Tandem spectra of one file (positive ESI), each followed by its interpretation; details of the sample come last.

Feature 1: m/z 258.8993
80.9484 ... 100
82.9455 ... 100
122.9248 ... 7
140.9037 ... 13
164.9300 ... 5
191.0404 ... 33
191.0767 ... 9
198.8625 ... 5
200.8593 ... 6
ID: Likely inorganic or metal-containing ion. It comes off at 0.3 min.

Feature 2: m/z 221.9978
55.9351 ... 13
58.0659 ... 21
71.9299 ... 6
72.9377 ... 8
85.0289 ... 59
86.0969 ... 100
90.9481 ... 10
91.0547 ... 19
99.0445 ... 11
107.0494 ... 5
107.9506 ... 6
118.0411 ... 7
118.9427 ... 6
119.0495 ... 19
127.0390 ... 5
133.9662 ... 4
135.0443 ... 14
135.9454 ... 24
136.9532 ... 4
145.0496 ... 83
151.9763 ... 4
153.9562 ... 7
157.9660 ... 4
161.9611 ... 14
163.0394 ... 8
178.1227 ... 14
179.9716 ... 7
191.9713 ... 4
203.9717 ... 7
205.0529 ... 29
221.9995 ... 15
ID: No confident match or formula. It comes off at 0.6 min.

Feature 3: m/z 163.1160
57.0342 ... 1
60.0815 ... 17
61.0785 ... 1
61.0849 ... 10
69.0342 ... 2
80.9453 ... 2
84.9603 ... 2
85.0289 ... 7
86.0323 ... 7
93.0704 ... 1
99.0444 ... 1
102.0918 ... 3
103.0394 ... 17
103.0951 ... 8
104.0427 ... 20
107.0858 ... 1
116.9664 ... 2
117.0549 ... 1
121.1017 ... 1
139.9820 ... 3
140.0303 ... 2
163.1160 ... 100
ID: Ion formula C7H16NO3+; adduct and structure open. The selected precursor is its M+1 isotope peak. It comes off at 0.4 min.

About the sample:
Instrument: Q Exactive
Study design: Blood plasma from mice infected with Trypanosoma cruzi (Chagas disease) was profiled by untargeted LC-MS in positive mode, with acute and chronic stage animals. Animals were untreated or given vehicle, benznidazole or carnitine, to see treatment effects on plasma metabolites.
Run details: method: polar C18, positive mode, Q Exactive; run type: pooled QC
Study: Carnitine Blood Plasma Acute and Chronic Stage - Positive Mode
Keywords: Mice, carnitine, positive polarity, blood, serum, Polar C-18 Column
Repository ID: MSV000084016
